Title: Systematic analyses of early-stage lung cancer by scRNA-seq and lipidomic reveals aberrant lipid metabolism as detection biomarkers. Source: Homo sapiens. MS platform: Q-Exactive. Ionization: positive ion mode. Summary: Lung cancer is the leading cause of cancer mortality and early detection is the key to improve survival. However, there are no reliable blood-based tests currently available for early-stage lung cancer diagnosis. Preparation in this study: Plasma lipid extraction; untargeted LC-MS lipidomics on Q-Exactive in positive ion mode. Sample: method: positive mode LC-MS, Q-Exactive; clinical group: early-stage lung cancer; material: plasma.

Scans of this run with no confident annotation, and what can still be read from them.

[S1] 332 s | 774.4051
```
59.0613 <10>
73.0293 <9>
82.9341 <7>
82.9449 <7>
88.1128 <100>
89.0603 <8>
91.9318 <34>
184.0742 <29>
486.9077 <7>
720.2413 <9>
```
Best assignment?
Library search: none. No formula scored well. Low-mass fragments fit 89.0603 C4H9O2+, 88.1128 C5H14N+, 73.0293 C3H5O2+, 59.0613 C2H7N2+.

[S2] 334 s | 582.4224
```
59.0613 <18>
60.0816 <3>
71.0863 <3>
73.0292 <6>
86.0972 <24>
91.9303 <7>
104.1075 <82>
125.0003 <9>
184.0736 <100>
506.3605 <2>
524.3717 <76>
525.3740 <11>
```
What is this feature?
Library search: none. No formula scored well. Low-mass fragments fit 104.1075 C5H14NO+, 86.0972 C5H12N+, 73.0292 C3H5O2+, 59.0613 C2H7N2+. Commonly read as 104.1075 (choline), though other structures fit.

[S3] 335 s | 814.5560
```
59.0613 <8>
81.0706 <6> = C6H9+
86.0973 <49> = C5H12N+
91.9281 <7>
91.9335 <10>
141.8883 <5>
146.9821 <21> = C2H5NaO4P+
184.0736 <47>
631.4919 <100>
632.4939 <27>
755.4832 <30> = C39H73NaO10P+
814.5517 <45> = precursor
```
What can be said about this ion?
Probably PC 34:1;O2, C42H82NO10P, as [M+Na]+.

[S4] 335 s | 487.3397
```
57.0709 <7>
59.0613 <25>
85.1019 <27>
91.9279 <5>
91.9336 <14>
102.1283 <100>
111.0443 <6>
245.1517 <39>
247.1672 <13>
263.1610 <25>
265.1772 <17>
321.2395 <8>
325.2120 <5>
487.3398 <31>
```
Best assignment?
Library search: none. No formula scored well. Low-mass fragments fit 102.1283 C6H16N+, 85.1019 C6H13+, 59.0613 C2H7N2+, 57.0709 C4H9+.

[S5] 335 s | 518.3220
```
57.0708 <5> = C4H9+
59.0614 <35>
81.0707 <4> = C6H9+
86.0971 <18> = C5H12N+
91.9332 <18>
104.1076 <100> = C5H14NO+
109.1017 <4> = C8H13+
146.9821 <26> = C2H5NaO4P+
244.1457 <5>
313.2742 <16> = C19H37O3+
459.2497 <64> = C21H41NaO7P+
498.5640 <5>
514.5001 <6>
518.3211 <59> = precursor
```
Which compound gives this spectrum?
Probably LPC 16:0, C24H50NO7P, as [M+Na]+.

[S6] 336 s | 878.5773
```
83.0500 <35> = C5H7O+
91.9314 <24>
107.0497 <61> = C7H7O+
149.0600 <27> = C9H9O2+
163.1119 <100> = C11H15O+
219.1748 <55> = C15H23O+
415.1759 <85> = C23H27O7+
471.2382 <68> = C27H35O7+
527.3014 <70> = C31H43O7+
637.3018 <24> = C36H45O10+
675.3534 <16>
693.3604 <22>
731.4148 <16>
749.4283 <16> = C44H61O10+
```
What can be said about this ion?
Ion C52H80NO10+, likely [M+NH4]+ of C52H76O10; structure open. Class: Benzene and substituted derivatives.

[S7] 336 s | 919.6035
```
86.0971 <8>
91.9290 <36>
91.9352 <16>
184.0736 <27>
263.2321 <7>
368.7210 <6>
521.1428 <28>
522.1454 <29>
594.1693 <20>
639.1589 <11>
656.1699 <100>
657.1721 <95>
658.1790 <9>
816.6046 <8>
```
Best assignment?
Best ion formula, uncertain: C54H83N2O10+. Another ion of the same compound would help confirm this. Some main peaks are unassigned, so the spectrum may be mixed.

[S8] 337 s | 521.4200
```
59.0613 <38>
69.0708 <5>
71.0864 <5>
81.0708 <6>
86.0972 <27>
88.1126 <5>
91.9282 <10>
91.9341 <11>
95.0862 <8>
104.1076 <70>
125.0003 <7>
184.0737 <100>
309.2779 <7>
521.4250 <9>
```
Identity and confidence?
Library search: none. No formula scored well. Low-mass fragments fit 104.1076 C5H14NO+, 95.0862 C7H11+, 88.1126 C5H14N+, 86.0972 C5H12N+, 81.0708 C6H9+, 71.0864 C5H11+, 69.0708 C5H9+, 59.0613 C2H7N2+. Commonly read as 104.1076 (choline), though other structures fit.

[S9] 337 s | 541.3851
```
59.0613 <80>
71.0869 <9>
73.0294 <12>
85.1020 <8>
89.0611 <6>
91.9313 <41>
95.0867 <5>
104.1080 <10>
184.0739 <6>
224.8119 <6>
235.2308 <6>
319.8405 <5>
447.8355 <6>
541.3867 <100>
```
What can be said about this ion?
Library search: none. No formula scored well. Low-mass fragments fit 104.1080 C5H14NO+, 95.0867 C7H11+, 89.0611 C4H9O2+, 85.1020 C6H13+, 73.0294 C3H5O2+, 71.0869 C5H11+, 59.0613 C2H7N2+.

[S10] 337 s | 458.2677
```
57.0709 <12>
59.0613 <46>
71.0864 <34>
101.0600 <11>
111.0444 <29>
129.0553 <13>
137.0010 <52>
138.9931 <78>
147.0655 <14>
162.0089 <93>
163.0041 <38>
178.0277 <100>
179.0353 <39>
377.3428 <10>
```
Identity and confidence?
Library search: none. Candidate ion formulas, none certain: C22H40N3O5S+ (score 0.15, explains 88%). Low-mass fragments fit 71.0864 C5H11+, 59.0613 C2H7N2+, 57.0709 C4H9+.

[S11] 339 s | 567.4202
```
59.0613 <17>
91.9321 <14>
95.0861 <5> = C7H11+
105.0705 <5> = C8H9+
119.0859 <9> = C9H11+
121.1015 <10> = C9H13+
133.1013 <5> = C10H13+
135.0805 <24> = C9H11O+
145.1014 <10> = C11H13+
149.0965 <10> = C10H13O+
205.1590 <100> = C14H21O+
206.1630 <5>
231.1751 <19> = C16H23O+
567.4211 <76> = precursor
```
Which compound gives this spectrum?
Ion C40H55O2+, likely [M+H]+ of C40H54O2; structure open. Class: Prenol lipids. This scan alone may not settle the call.
Candidates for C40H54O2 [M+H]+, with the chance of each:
  CC(C=CC=CC(C)=CC=CC(C)=C1C=C2C(C)(C)CCCC2(C)O1)=CC=CC(C)=C1C=C2C(C)(C)CCCC2(C)O1 (6%)
  CC(C=CC=C(C)C=CC1=C(C)C(=O)CCC1(C)C)=CC=CC=C(C)C=CC=C(C)C=CC12OC1(C)CCCC2(C)C (6%)
  CC(C=CC=CC(C)=CC=CC(C)=CC=C1C(C)=C(O)CCC1(C)C)=CC=CC(C)=CC=C1C(C)=C(O)CCC1(C)C (3%)
  3'-Hydroxyechinenone, CC(C=CC=C(C)C=CC1=C(C)CC(O)CC1(C)C)=CC=CC=C(C)C=CC=C(C)C=CC1=C(C)C(=O)CCC1(C)C (3%)
  not listed (82%)

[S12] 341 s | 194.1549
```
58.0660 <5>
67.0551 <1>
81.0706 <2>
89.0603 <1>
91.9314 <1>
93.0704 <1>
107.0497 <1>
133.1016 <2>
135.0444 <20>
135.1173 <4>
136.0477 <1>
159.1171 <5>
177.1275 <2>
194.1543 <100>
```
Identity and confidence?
Ion C12H20NO+, likely [M+H]+ of C12H19NO; structure open.

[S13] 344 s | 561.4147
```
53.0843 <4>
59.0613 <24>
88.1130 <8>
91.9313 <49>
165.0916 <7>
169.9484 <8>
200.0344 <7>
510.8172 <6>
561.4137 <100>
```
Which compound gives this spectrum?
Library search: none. No formula scored well. Low-mass fragments fit 88.1130 C5H14N+, 59.0613 C2H7N2+.

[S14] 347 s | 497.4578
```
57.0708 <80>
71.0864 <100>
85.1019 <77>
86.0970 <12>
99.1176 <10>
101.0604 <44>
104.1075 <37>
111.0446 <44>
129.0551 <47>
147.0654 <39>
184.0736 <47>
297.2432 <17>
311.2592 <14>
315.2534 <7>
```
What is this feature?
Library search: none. No formula scored well. Low-mass fragments fit 104.1075 C5H14NO+, 99.1176 C7H15+, 86.0970 C5H12N+, 85.1019 C6H13+, 71.0864 C5H11+, 57.0708 C4H9+. Commonly read as 104.1075 (choline), though other structures fit.

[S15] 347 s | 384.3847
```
57.0708 <12> = C4H9+
59.0501 <11> = C3H7O+
59.0611 <8>
71.0863 <9> = C5H11+
72.0817 <10> = C4H10N+
81.0705 <11> = C6H9+
83.0861 <7> = C6H11+
91.9317 <7>
100.1126 <82> = C6H14N+
103.0759 <44> = C5H11O2+
118.1229 <13> = C6H16NO+
311.2946 <60> = C20H39O2+
338.3409 <9> = C22H44NO+
384.3832 <100> = precursor
```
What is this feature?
Tentatively Diethylaminoethyl stearate, CCCCCCCCCCCCCCCCCC(=O)OCCN(CC)CC or a related isomer (C24H49NO2, [M+H]+). Class: Fatty Acyls.
Candidates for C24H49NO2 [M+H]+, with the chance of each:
  Diethylaminoethyl stearate, CCCCCCCCCCCCCCCCCC(=O)OCCN(CC)CC (59%)
  not listed (41%)

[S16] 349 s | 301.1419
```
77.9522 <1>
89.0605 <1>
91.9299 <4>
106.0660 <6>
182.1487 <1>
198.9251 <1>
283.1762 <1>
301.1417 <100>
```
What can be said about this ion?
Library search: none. No formula scored well. Low-mass fragments fit 106.0660 C7H8N+, 89.0605 C4H9O2+. Commonly read as 89.0605 (polyethylene glycol unit), though other structures fit.

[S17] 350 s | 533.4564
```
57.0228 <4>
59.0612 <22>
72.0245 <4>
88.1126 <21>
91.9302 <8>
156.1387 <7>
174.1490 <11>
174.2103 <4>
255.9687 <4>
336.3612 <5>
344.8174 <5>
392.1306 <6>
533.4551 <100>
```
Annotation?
Best ion formula, uncertain: C32H62NaO4+. Another ion of the same compound would help confirm this.

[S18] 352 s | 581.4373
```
81.0708 <11> = C6H9+
91.9315 <29>
93.0704 <19> = C7H9+
95.0860 <16> = C7H11+
105.0705 <21> = C8H9+
107.0859 <21> = C8H11+
119.0859 <23> = C9H11+
121.1017 <26> = C9H13+
135.0806 <18> = C9H11O+
145.1015 <22> = C11H13+
157.1010 <15> = C12H13+
205.1591 <37> = C14H21O+
489.3736 <56> = C34H49O2+
581.4394 <100> = precursor
```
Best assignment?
Ion C41H57O2+, likely [M+H]+ of C41H56O2; structure open.

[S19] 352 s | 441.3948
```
57.0708 <19> = C4H9+
59.0613 <100>
71.0864 <19> = C5H11+
85.1018 <13> = C6H13+
87.0448 <3>
91.9321 <12>
101.0601 <22> = C5H9O2+
111.0446 <18> = C6H7O2+
129.0551 <14> = C6H9O3+
147.0653 <17> = C6H11O4+
165.0919 <3>
255.9815 <4>
311.2581 <4>
396.9479 <3>
```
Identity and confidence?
Ion C27H53O4+, likely [M+H]+ of C27H52O4; structure open. Class: Fatty Acyls.
Candidates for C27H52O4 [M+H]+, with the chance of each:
  CCCCCCCCCCCCCOC(=O)CCCCC(=O)OCCCCCCCC (in silico) (14%)
  not listed (86%)

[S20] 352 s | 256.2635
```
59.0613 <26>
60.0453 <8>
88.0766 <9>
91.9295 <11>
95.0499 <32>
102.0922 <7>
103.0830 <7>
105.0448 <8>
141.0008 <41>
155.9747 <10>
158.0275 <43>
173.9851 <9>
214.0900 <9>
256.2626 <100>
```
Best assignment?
Best ion formula, uncertain: C16H34NO+.

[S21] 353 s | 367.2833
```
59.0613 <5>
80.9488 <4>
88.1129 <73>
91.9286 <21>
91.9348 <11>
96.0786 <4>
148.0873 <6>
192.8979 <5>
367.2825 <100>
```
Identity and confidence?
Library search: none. No formula scored well. Low-mass fragments fit 88.1129 C5H14N+, 59.0613 C2H7N2+.

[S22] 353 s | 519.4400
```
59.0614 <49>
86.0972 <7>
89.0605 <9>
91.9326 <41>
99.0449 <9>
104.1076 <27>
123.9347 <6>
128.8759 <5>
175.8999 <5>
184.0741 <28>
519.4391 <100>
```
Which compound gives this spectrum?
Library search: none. No formula scored well. Low-mass fragments fit 104.1076 C5H14NO+, 89.0605 C4H9O2+, 86.0972 C5H12N+, 59.0614 C2H7N2+. Commonly read as 104.1076 (choline), 89.0605 (polyethylene glycol unit), though other structures fit.

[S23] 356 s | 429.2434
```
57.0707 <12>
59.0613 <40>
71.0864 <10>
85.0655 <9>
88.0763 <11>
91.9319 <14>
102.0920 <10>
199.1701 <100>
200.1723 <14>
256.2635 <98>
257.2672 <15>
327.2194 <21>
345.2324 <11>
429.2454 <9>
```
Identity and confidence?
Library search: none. No formula scored well. Low-mass fragments fit 88.0763 C4H10NO+, 71.0864 C5H11+, 59.0613 C2H7N2+, 57.0707 C4H9+.

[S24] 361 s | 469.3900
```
57.0708 <39> = C4H9+
67.0551 <27> = C5H7+
71.0864 <41> = C5H11+
81.0706 <32> = C6H9+
83.0863 <42> = C6H11+
85.0291 <73> = C4H5O2+
85.1019 <41> = C6H13+
91.9326 <26>
95.0863 <41> = C7H11+
97.1019 <32> = C7H13+
109.1016 <26> = C8H13+
291.2312 <39>
415.3574 <100> = C28H47O2+
433.3690 <69> = C28H49O3+
```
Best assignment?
Best ion formula, uncertain: C28H53O5+. This scan alone may not settle the call.

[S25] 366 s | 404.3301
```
67.0551 <24> = C5H7+
69.0707 <52> = C5H9+
81.0706 <56> = C6H9+
83.0863 <37> = C6H11+
95.0861 <57> = C7H11+
97.1020 <29> = C7H13+
109.1017 <30> = C8H13+
111.1174 <18> = C8H15+
129.0184 <31>
301.2896 <17>
319.2995 <40>
336.3262 <100> = C22H42NO+
337.3293 <19>
368.3524 <91> = C23H46NO2+
```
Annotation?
Best ion formula, uncertain: C23H47ClNO2+.

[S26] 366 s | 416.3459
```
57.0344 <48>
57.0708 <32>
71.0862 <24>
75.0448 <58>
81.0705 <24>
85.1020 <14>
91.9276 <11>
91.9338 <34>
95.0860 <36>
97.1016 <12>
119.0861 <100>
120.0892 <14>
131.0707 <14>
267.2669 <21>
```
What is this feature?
Best ion formula, uncertain: C24H47O5+.

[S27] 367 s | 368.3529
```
59.0613 <16>
69.0707 <15> = C5H9+
79.0547 <8> = C6H7+
81.0706 <10> = C6H9+
83.0862 <14> = C6H11+
91.9275 <7>
91.9326 <22>
95.0862 <13> = C7H11+
97.1019 <9> = C7H13+
97.1213 <6>
141.1652 <7> = C10H21+
226.0191 <7>
336.3280 <33> = C22H42NO+
368.3533 <100> = precursor
```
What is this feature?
Ion C23H46NO2+, likely [M+H]+ of C23H45NO2; structure open. This scan alone may not settle the call.

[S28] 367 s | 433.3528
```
57.0344 <49> = C3H5O+
57.0708 <51> = C4H9+
59.0613 <23>
71.0862 <46> = C5H11+
75.0448 <56> = C3H7O2+
81.0706 <19> = C6H9+
85.1019 <34> = C6H13+
91.9317 <22>
95.0863 <39> = C7H11+
109.1013 <18> = C8H13+
119.0859 <28> = C9H11+
131.0709 <32> = C6H11O3+
341.3059 <100> = C21H41O3+
415.3414 <81> = C24H47O5+
```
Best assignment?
Tentatively 3-(2,3-Dihydroxypropoxy)-2-hydroxypropyl stearate, CCCCCCCCCCCCCCCCCC(=O)OCC(O)COCC(O)CO or a related isomer (C24H48O6, [M+H]+). Class: Glycerolipids.
Candidates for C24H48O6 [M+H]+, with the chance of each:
  3-(2,3-Dihydroxypropoxy)-2-hydroxypropyl stearate, CCCCCCCCCCCCCCCCCC(=O)OCC(O)COCC(O)CO (57%)
  [2-(2,3-dihydroxypropoxy)-3-hydroxypropyl] octadecanoate, CCCCCCCCCCCCCCCCCC(=O)OCC(CO)OCC(O)CO (7%)
  CCCCCCCCCCCCCCCCCC(=O)OC(CO)COCC(O)CO (6%)
  CC(C)CCCCCCCCCCCCCCC(=O)OCC(O)COCC(O)CO (3%)
  not listed (27%)

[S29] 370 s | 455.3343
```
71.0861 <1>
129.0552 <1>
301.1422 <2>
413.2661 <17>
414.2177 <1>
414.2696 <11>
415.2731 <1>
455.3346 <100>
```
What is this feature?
Best ion formula, uncertain: C24H48NaO6+. Another ion of the same compound would help confirm this.
